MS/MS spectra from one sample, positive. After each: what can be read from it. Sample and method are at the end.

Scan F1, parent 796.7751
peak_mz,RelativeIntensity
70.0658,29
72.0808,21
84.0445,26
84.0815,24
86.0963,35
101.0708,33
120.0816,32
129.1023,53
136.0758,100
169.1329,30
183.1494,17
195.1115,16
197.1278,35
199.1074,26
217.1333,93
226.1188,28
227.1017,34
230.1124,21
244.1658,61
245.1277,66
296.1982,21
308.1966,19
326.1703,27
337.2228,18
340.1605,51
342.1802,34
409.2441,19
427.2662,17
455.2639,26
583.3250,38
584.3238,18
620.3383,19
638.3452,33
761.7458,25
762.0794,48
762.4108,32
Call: Low-mass fragments fit 136.0758 C8H10NO+, 129.1023 C6H13N2O+, 120.0816 C8H10N+, 101.0708 C4H9N2O+, 86.0963 C5H12N+, 84.0815 C5H10N+, 84.0445 C4H6NO+, 72.0808 C4H10N+, 70.0658 C4H8N+. Often a marker: 136.0758 (tyrosine immonium), 120.0816 (phenylalanine immonium), 86.0963 (leucine or isoleucine immonium); isomers are possible. tR 4.8 min.

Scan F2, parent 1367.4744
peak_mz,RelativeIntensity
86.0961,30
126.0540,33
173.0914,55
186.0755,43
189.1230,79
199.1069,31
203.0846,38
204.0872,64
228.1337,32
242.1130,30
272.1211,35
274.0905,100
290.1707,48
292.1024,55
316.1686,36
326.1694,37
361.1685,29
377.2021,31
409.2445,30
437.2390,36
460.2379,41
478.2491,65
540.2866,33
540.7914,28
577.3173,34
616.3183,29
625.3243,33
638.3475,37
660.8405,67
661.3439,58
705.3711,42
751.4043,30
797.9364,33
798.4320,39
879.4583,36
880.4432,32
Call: Low-mass fragments fit 86.0961 C5H12N+. Often a marker: 86.0961 (leucine or isoleucine immonium); isomers are possible. tR 4.9 min.

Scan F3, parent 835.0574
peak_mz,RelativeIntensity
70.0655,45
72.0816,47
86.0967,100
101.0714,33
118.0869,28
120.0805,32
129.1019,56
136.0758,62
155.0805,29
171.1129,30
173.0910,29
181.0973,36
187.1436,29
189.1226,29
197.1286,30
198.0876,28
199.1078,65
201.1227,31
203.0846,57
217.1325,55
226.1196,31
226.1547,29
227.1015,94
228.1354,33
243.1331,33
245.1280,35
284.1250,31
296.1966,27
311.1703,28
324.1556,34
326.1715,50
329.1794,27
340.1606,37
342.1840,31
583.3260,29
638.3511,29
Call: Low-mass fragments fit 171.1129 C8H15N2O2+, 136.0758 C8H10NO+, 120.0805 C8H10N+, 118.0869 C5H12NO2+, 101.0714 C4H9N2O+, 86.0967 C5H12N+, 70.0655 C4H8N+. Often a marker: 136.0758 (tyrosine immonium), 120.0805 (phenylalanine immonium), 86.0967 (leucine or isoleucine immonium); isomers are possible. tR 4.9 min.

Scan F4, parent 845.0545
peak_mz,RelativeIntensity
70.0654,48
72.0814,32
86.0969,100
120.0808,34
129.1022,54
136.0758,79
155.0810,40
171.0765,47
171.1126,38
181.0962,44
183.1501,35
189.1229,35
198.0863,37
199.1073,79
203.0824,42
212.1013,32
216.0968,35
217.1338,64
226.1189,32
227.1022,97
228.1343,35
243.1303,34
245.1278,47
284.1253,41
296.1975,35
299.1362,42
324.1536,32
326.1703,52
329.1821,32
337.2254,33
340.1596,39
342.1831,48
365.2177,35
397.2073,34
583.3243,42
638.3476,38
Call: Low-mass fragments fit 171.0765 C7H11N2O3+, 136.0758 C8H10NO+, 129.1022 C6H13N2O+, 120.0808 C8H10N+, 86.0969 C5H12N+, 72.0814 C4H10N+, 70.0654 C4H8N+. Often a marker: 136.0758 (tyrosine immonium), 120.0808 (phenylalanine immonium), 86.0969 (leucine or isoleucine immonium); isomers are possible. tR 4.9 min.

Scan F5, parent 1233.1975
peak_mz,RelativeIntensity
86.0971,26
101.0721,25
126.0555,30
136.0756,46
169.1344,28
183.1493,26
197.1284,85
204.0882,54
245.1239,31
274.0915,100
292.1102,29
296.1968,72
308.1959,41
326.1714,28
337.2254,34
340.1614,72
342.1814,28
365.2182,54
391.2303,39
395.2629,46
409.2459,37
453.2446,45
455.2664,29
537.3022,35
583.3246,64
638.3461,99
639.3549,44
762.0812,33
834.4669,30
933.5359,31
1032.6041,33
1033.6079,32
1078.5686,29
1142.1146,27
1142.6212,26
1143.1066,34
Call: Low-mass fragments fit 169.1344 C9H17N2O+, 136.0756 C8H10NO+, 126.0555 C6H8NO2+, 86.0971 C5H12N+. Often a marker: 136.0756 (tyrosine immonium), 86.0971 (leucine or isoleucine immonium); isomers are possible. tR 5.0 min.

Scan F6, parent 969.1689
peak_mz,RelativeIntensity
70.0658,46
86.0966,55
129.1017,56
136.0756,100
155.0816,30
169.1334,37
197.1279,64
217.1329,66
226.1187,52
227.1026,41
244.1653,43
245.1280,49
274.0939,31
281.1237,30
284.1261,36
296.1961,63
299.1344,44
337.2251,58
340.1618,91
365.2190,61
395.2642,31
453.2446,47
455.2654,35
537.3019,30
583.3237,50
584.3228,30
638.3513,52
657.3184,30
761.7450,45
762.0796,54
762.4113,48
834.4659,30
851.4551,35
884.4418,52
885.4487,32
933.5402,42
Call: Low-mass fragments fit 155.0816 C7H11N2O2+, 136.0756 C8H10NO+, 86.0966 C5H12N+, 70.0658 C4H8N+. Often a marker: 136.0756 (tyrosine immonium), 86.0966 (leucine or isoleucine immonium), 70.0658 (proline immonium); isomers are possible. tR 5.0 min.

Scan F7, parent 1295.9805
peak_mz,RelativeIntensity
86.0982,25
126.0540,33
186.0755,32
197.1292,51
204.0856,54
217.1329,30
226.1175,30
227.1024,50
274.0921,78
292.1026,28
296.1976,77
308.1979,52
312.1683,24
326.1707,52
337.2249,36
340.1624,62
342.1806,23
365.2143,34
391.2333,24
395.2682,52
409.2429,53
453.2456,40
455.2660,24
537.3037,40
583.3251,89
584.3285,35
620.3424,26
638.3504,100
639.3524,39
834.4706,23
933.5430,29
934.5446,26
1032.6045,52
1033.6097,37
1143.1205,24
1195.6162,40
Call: Not annotated. tR 5.0 min.

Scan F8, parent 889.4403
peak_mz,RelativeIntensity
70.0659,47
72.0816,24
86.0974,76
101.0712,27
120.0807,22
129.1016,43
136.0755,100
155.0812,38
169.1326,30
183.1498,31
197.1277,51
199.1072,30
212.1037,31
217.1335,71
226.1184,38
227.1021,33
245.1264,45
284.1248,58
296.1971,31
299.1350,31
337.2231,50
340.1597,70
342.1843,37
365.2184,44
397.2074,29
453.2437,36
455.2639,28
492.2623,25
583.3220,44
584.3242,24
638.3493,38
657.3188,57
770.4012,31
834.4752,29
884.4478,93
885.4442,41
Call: Low-mass fragments fit 120.0807 C8H10N+, 101.0712 C4H9N2O+. Often a marker: 120.0807 (phenylalanine immonium); isomers are possible. tR 5.0 min.

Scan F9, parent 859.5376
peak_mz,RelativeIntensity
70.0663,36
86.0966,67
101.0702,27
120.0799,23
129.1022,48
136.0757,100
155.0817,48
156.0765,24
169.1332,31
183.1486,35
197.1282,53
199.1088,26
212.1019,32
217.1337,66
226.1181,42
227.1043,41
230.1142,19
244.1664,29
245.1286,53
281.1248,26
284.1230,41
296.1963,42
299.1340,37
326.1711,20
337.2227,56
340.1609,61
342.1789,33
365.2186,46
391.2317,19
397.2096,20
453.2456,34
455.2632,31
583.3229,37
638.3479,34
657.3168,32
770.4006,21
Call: Low-mass fragments fit 156.0765 C6H10N3O2+, 155.0817 C7H11N2O2+, 136.0757 C8H10NO+, 129.1022 C6H13N2O+, 86.0966 C5H12N+. Often a marker: 136.0757 (tyrosine immonium), 86.0966 (leucine or isoleucine immonium); isomers are possible. tR 5.0 min.

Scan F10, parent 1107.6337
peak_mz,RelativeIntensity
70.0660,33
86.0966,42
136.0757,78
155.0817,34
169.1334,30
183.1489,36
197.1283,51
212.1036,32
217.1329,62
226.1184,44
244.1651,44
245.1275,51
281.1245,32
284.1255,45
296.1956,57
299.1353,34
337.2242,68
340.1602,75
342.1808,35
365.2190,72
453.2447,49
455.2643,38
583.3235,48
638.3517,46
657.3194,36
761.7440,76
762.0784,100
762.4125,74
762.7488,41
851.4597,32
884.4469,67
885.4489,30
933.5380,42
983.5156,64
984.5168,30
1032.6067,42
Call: Low-mass fragments fit 155.0817 C7H11N2O2+, 136.0757 C8H10NO+, 86.0966 C5H12N+. Often a marker: 136.0757 (tyrosine immonium), 86.0966 (leucine or isoleucine immonium); isomers are possible. tR 5.1 min.

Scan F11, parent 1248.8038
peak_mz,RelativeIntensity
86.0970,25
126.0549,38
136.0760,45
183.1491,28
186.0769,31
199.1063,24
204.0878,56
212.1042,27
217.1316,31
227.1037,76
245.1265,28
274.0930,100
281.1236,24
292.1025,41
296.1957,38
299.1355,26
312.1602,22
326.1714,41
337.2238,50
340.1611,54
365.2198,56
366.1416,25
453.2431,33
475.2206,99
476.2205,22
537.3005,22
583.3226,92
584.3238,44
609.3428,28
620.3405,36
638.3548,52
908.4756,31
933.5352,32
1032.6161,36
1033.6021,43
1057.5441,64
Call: Low-mass fragments fit 136.0760 C8H10NO+, 126.0549 C6H8NO2+, 86.0970 C5H12N+. Often a marker: 136.0760 (tyrosine immonium), 86.0970 (leucine or isoleucine immonium); isomers are possible. tR 5.2 min.

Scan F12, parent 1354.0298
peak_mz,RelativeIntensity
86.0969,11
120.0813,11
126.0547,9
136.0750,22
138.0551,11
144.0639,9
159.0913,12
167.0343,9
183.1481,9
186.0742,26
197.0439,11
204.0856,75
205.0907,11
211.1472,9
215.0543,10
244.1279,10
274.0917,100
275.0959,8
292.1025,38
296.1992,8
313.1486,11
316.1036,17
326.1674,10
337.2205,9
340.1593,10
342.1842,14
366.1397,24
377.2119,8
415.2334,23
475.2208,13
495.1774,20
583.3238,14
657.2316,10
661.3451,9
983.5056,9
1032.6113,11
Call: Low-mass fragments fit 159.0913 C10H11N2+, 138.0551 C7H8NO2+, 120.0813 C8H10N+, 86.0969 C5H12N+. tR 5.2 min.

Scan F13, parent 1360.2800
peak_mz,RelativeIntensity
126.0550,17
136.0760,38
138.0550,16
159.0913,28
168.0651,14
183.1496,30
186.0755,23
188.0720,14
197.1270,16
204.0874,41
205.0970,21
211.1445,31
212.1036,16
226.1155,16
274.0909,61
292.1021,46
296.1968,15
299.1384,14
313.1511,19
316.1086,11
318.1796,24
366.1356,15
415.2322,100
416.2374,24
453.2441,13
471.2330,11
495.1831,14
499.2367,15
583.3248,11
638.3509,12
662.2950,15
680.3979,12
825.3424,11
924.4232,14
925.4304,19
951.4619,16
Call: Low-mass fragments fit 138.0550 C7H8NO2+, 136.0760 C8H10NO+, 126.0550 C6H8NO2+. Often a marker: 136.0760 (tyrosine immonium); isomers are possible. tR 5.3 min.

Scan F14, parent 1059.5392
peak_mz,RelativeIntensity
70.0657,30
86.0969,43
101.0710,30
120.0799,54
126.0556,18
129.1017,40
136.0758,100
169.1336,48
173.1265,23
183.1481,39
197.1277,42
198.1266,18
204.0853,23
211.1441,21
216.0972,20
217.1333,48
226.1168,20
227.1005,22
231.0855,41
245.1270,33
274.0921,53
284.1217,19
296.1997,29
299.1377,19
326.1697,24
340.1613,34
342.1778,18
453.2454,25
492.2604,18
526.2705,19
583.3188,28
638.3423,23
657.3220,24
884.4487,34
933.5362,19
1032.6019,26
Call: Low-mass fragments fit 169.1336 C9H17N2O+, 136.0758 C8H10NO+, 126.0556 C6H8NO2+, 101.0710 C4H9N2O+, 86.0969 C5H12N+, 70.0657 C4H8N+. Often a marker: 136.0758 (tyrosine immonium), 86.0969 (leucine or isoleucine immonium), 70.0657 (proline immonium); isomers are possible. tR 5.3 min.

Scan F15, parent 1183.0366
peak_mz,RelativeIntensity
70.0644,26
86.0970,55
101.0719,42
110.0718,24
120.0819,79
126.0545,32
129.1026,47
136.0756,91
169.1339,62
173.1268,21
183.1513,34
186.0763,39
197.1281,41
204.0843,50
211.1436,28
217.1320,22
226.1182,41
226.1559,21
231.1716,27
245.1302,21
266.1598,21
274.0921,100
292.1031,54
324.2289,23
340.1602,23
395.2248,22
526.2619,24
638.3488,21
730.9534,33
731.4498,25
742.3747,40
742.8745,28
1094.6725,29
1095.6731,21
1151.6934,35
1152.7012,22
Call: Low-mass fragments fit 169.1339 C9H17N2O+, 136.0756 C8H10NO+, 129.1026 C6H13N2O+, 110.0718 C5H8N3+, 86.0970 C5H12N+. Often a marker: 136.0756 (tyrosine immonium), 110.0718 (histidine immonium), 86.0970 (leucine or isoleucine immonium); isomers are possible. tR 5.3 min.

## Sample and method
Source given for the study: food metagenome
Instrument: maXis
Preparation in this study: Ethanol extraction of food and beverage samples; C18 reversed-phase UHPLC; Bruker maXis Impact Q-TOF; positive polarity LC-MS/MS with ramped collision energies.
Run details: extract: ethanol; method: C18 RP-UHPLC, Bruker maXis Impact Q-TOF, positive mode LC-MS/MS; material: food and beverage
Project: Global Foodomics dataset 3500
